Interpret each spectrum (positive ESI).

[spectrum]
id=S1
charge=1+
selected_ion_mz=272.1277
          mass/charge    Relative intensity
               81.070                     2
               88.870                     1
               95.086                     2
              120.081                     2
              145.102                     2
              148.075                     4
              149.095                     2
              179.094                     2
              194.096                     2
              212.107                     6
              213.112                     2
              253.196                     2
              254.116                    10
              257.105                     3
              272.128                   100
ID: Neutral losses: C2H4O2 to 212.107. C16H18NO3+; most likely C16H17NO3 as [M+H]+. No structure assigned. Retention 267 s.

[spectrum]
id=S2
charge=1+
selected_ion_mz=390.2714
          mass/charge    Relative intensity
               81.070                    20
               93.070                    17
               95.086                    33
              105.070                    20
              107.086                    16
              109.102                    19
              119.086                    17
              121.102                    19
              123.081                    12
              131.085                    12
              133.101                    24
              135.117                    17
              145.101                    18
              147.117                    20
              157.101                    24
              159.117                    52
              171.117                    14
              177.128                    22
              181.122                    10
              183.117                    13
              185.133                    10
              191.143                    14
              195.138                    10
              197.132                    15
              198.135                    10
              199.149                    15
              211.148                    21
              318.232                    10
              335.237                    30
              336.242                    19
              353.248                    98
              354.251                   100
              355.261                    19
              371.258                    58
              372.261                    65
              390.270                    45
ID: Neutral losses: H2O to 372.261, 2 H2O to 354.251. Ion formula C24H37O4+; adduct and structure open. Likely class: Steroids and steroid derivatives. What was isolated is the M+1 isotope of that ion. Retention 268 s.

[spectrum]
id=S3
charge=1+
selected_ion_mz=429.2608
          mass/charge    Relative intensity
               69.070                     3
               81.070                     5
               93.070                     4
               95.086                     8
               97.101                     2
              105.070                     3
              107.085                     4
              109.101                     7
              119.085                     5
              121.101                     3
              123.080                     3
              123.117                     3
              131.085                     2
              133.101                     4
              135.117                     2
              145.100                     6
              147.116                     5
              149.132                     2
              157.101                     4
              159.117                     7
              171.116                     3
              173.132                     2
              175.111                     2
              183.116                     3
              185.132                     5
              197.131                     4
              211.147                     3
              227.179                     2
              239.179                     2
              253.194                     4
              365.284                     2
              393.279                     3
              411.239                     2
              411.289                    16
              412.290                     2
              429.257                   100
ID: Fragments with one fitting formula: 159.117 C12H15+, 109.101 C8H13+, 95.086 C7H11+. Retention 270 s.

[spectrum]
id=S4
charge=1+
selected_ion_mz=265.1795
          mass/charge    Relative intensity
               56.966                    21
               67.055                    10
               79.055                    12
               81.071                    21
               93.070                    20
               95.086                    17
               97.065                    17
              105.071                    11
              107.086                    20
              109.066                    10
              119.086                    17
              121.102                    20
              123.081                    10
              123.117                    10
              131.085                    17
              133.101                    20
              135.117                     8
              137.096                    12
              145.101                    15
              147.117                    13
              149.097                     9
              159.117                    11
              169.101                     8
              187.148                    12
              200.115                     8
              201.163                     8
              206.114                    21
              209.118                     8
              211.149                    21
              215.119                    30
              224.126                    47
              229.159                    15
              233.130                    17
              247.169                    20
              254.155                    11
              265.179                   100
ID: Neutral losses: H2O to 247.169, 2 H2O to 229.159, 3 H2O to 211.149, C4H8 to 209.118. Fragments with one fitting formula: 121.102 C9H13+, 107.086 C8H11+, 81.071 C6H9+. Retention 271 s.

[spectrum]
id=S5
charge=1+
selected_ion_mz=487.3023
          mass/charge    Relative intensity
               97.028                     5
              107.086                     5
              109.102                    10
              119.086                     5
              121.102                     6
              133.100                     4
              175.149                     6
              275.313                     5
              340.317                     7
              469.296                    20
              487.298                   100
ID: Fragments with one fitting formula: 121.102 C9H13+, 119.086 C9H11+, 109.102 C8H13+. Retention 271 s.

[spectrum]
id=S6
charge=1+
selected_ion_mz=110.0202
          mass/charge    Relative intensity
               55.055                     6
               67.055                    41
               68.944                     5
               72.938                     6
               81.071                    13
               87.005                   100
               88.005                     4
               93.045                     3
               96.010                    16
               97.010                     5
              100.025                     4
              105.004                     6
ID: Reads as magnesium adduct ion (MgC2H4N3O+). This scan alone may not settle the call. Retention 274 s.

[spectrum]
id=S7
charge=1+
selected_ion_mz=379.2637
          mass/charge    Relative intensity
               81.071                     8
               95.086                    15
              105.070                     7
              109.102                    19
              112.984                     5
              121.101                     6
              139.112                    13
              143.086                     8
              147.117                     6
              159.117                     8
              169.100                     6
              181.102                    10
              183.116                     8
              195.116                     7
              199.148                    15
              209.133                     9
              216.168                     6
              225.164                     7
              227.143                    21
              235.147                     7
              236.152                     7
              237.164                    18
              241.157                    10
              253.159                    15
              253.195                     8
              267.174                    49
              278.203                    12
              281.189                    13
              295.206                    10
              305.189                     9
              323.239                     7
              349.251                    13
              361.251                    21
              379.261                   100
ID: Fragments with one fitting formula: 159.117 C12H15+, 109.102 C8H13+, 95.086 C7H11+. Retention 274 s.

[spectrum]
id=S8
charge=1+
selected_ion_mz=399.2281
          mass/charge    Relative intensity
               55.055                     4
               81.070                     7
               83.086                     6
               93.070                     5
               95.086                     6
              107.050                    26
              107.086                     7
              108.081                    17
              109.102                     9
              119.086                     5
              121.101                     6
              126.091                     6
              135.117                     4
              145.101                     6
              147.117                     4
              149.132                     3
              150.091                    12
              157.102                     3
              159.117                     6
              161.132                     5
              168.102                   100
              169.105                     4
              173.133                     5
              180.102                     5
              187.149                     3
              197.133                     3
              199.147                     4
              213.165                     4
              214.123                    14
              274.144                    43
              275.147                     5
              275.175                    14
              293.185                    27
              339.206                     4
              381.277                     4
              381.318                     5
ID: Fragments: 293.185 C16H25N2O3+, 274.144 C16H20NO3+, 168.102 C9H14NO2+. C23H31N2O4+; most likely C23H30N2O4 as [M+H]+. No structure assigned. Retention 275 s.

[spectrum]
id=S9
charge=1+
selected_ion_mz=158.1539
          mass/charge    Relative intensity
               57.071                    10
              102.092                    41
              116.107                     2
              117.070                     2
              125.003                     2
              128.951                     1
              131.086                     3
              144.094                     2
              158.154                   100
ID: Neutral losses: C4H8 to 102.092. C9H20NO+; most likely C9H19NO as [M+H]+. No structure assigned. This scan alone may not settle the call. Retention 276 s.

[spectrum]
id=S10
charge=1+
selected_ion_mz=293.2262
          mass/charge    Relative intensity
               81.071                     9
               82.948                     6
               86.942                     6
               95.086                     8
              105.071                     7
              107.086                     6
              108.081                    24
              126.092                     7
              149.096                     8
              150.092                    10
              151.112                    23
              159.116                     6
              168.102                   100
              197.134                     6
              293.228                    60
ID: Best ion formula, uncertain: C22H29+. Another ion of the same compound would help confirm this. Much of the strong signal is not assigned to this ion. Retention 277 s.

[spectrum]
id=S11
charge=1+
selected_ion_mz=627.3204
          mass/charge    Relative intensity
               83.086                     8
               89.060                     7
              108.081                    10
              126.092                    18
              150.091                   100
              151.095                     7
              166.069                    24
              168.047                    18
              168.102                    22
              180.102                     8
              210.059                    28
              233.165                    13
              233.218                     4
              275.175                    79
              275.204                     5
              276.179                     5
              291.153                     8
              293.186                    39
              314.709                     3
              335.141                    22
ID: Fragments: 275.175 C16H23N2O2+, 150.091 C9H12NO+. Best ion formula, uncertain: C33H47N4O6S+. Retention 278 s.

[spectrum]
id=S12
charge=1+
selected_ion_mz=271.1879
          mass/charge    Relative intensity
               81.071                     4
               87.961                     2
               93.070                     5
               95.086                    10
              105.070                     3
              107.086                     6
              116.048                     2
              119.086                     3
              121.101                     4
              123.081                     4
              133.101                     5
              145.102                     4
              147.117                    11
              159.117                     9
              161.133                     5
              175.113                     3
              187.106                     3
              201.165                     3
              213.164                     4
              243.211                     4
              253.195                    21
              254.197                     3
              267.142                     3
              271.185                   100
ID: Unassigned. Retention 279 s.

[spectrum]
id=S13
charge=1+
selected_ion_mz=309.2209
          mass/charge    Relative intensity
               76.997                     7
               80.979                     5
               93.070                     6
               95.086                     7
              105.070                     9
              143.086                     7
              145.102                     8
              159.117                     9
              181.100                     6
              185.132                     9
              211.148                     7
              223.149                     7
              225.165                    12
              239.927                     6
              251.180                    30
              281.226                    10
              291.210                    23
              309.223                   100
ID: Peaks explained: 251.180 C19H23+, 225.165 C17H21+, 211.148 C16H19+, 159.117 C12H15+, 145.102 C11H13+, 105.070 C8H9+. Best ion formula, uncertain: C22H29O+. Retention 280 s.
Structure candidates for C22H28O [M+H]+, most likely first: C#CCC12CCC(=C)C=C1CCC1C3CCC(=O)C3(C)CCC12: 10%; CC1CC=C2C3=C(CCC21C)C1(C)CCC(=O)C=C1C1(CC1)C3: 8%; C=C1CCC2C3CC4CC5(C)C(=O)CCC5C5CC=C(C1)C23C45: 6%; something else: 76%

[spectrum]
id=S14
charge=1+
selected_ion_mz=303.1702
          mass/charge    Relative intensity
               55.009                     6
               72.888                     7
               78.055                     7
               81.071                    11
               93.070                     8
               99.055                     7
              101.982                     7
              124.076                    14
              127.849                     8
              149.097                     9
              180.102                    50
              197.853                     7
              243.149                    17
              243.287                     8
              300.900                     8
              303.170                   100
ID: Neutral losses: C2H4O2 to 243.149. Fragments: 243.149 C15H19N2O+, 180.102 C10H14NO2+, 124.076 C7H10NO+, 81.071 C6H9+. C17H23N2O3+; most likely C17H22N2O3 as [M+H]+. No structure assigned. Retention 282 s.

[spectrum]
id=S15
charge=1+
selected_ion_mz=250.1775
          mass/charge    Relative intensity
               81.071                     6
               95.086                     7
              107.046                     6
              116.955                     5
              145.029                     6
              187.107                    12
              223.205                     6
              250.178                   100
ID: Ion formula C13H25NNaO2+; adduct and structure open. Another ion of the same compound would help confirm this. Retention 283 s.

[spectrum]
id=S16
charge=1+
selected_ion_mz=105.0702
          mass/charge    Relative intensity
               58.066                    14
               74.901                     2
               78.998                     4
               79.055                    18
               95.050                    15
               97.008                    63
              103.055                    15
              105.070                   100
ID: Ion formula C8H9+; adduct and structure open. Retention 285 s.

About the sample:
Organism or sample type: Rattus norvegicus
Acquired on: Q Exactive
Sample metadata: extract: methanol-water methanol-water (1:1); time: time point 3; strain: Sprague Dawley; sleep: sleep deprivation; treatment: control diet; latitude and longitude as deposited: 42.06 N, 87.67 W; method: C18 reverse phase, positive mode, Q Exactive; material: feces
Data set: ONR Primary - Stool and Plasma
Tags: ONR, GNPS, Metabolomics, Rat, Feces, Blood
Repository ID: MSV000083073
